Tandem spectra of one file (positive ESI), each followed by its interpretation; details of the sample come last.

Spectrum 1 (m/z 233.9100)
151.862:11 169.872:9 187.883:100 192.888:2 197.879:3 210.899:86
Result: Reads as inorganic or metal-containing ion. Confidence 0.80. RT 266 s.

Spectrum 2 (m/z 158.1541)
57.071:7[C4H9+] 59.049:21[C3H7O+ (loss of C6H13N)] 59.933:6 71.050:10[C4H7O+ (loss of C5H13N)] 102.091:31[C5H12NO+ (loss of C4H8)] 158.154:100[C9H20NO+ precursor]
Result: Ion C9H20NO+, likely [M+H]+ of C9H19NO; structure open. Confidence 0.89. RT 192 s.

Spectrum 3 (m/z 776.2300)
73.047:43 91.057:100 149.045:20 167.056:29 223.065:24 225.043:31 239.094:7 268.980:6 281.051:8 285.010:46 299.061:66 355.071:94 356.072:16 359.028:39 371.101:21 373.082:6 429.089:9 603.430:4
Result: Reads as siloxane background ion. Confidence 0.95. RT 190 s.

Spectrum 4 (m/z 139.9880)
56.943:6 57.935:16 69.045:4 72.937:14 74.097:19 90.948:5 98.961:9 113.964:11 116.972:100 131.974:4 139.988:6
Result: Reads as inorganic or metal-containing ion. Confidence 0.80. RT 356 s.

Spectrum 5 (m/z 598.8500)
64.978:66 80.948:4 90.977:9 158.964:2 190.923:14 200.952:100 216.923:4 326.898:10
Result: Reads as inorganic or metal-containing ion. Confidence 0.80. RT 351 s.

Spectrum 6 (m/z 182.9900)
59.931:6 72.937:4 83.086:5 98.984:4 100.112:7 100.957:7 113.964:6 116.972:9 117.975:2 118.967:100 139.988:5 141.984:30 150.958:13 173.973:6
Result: Reads as inorganic or metal-containing ion. Confidence 0.80. RT 201 s.

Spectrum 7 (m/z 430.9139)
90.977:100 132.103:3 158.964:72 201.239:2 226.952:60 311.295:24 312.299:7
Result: Likely salt cluster ion: C6H6O12Na7+. Confidence 0.84. RT 288 s.

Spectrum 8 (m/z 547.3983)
57.070:28[C4H9+] 71.086:40[C5H11+] 89.060:3 113.133:12[C8H17+] 193.013:86[C9H5O5+] 194.017:4 305.138:100[C17H21O5+] 306.142:11 323.150:2
Result: Ion C33H55O6+, likely [M+H]+ of C33H54O6; structure open. Class: Benzene and substituted derivatives. Confidence 1.00. RT 225 s.
Possible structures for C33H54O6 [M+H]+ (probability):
  Tris(2-ethylhexyl)trimellitate, CCCCC(CC)COC(=O)c1ccc(C(=O)OCC(CC)CCCC)c(C(=O)OCC(CC)CCCC)c1 0.30
  tris(6-methylheptyl) benzene-1,2,4-tricarboxylate, CC(C)CCCCCOC(=O)c1ccc(C(=O)OCCCCCC(C)C)c(C(=O)OCCCCCC(C)C)c1 0.12
  trioctyl benzene-1,2,4-tricarboxylate, CCCCCCCCOC(=O)c1ccc(C(=O)OCCCCCCCC)c(C(=O)OCCCCCCCC)c1 0.11
  tris(2-ethylhexyl) benzene-1,2,3-tricarboxylate, CCCCC(CC)COC(=O)c1cccc(C(=O)OCC(CC)CCCC)c1C(=O)OCC(CC)CCCC 0.04
  tris(6-methylheptyl) benzene-1,2,3-tricarboxylate, CC(C)CCCCCOC(=O)c1cccc(C(=O)OCCCCCC(C)C)c1C(=O)OCCCCCC(C)C 0.04
  other 0.39

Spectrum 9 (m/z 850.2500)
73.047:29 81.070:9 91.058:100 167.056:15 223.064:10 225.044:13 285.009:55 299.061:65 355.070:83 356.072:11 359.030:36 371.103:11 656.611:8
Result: Reads as siloxane background ion. Confidence 0.95. RT 205 s.

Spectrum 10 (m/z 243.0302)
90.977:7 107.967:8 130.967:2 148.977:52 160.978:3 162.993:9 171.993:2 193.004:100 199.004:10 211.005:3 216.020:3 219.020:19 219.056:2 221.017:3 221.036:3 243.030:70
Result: Reads as metal adduct ion. Confidence 0.58. RT 313 s.

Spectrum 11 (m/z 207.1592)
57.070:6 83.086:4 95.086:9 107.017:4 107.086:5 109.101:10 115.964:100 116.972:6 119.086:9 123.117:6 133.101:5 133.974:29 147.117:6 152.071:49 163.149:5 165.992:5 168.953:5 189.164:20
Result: Best ion formula, uncertain: C10H23O4+. This spectrum alone may not be enough to confirm it. Much of the strong signal is not assigned to this ion. RT 193 s.

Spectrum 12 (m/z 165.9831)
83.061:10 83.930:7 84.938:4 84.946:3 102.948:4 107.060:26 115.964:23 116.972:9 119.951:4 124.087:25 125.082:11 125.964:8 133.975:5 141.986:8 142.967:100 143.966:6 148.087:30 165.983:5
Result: Reads as inorganic or metal-containing ion. Confidence 0.80. RT 355 s.

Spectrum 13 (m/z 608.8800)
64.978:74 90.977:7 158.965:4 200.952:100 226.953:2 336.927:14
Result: Reads as inorganic or metal-containing ion. Confidence 0.80. RT 354 s.

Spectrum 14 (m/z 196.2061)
55.055:2[C4H7+] 83.086:9[C6H11+] 87.977:1 97.065:1 114.091:1 114.128:21[C7H16N+ (loss of C6H10)] 115.131:1 196.206:100[C13H26N+ precursor]
Result: Likely N,N-Dicyclohexylmethylamine, CN(C1CCCCC1)C1CCCCC1 or a close isomer (C13H25N, [M+H]+). Class: Organonitrogen compounds. Confidence 0.79. RT 306 s.
Possible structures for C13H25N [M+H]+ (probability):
  N,N-Dicyclohexylmethylamine, CN(C1CCCCC1)C1CCCCC1 0.30
  N-hept-6-enylcyclohexanamine, C=CCCCCCNC1CCCCC1 0.07
  other 0.63

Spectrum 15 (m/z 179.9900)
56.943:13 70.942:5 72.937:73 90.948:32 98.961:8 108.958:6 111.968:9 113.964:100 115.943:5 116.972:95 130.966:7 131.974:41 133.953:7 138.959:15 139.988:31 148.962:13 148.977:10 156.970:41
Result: Reads as inorganic or metal-containing ion. Confidence 0.80. RT 360 s.

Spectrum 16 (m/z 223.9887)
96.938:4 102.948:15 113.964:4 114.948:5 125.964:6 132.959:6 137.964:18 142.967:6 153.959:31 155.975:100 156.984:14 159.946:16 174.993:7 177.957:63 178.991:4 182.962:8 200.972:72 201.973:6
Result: Reads as inorganic or metal-containing ion. Confidence 0.80. RT 353 s.

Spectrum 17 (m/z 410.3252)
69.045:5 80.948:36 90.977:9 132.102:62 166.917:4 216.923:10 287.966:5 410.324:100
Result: Fragments with one fitting formula: 132.102 C6H14NO2+, 69.045 C3H5N2+. No formula scored well. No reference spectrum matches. RT 356 s.

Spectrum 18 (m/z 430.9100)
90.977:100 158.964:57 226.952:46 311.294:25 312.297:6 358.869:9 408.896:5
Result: Reads as inorganic or metal-containing ion. Confidence 0.80. RT 348 s.

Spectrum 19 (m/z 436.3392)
132.102:89[C6H14NO2+] 144.011:6 182.193:5 199.154:5 251.931:5 298.772:5 325.382:5 436.340:100[C24H47NNaO4+ precursor]
Result: A weak lead: FA 18:1 ester of triethanolamine, C24H47NO4, [M+Na]+. Another ion of the same compound would help confirm this. Confidence 0.63. RT 321 s.

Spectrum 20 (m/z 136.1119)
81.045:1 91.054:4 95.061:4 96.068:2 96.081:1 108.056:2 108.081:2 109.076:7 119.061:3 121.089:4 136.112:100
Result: Composition C9H14N+; not identified further. RT 349 s.

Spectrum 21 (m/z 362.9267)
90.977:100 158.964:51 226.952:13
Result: Likely salt cluster ion: C5H5O10Na6+. Confidence 0.94. RT 350 s.

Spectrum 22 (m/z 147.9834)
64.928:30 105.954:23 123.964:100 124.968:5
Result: Reads as inorganic or metal-containing ion. Confidence 0.80. RT 349 s.

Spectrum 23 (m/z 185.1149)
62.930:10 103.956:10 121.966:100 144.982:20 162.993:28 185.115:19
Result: Reads as inorganic or metal-containing ion. Confidence 0.80. RT 310 s.

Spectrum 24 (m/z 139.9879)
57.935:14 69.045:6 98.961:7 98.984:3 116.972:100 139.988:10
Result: Reads as inorganic or metal-containing ion. Confidence 0.80. RT 220 s.

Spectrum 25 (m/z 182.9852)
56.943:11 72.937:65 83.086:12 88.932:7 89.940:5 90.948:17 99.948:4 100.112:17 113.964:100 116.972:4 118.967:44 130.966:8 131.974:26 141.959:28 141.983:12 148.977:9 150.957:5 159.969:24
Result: Reads as inorganic or metal-containing ion. Confidence 0.80. RT 359 s.

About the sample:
Acquired on: Q Exactive
Sample metadata: run type: blank
Data set: ONR Primary - Rat - fecal
Keywords: ONR, Stool, metabolomics, sleep, GNPS
Accession: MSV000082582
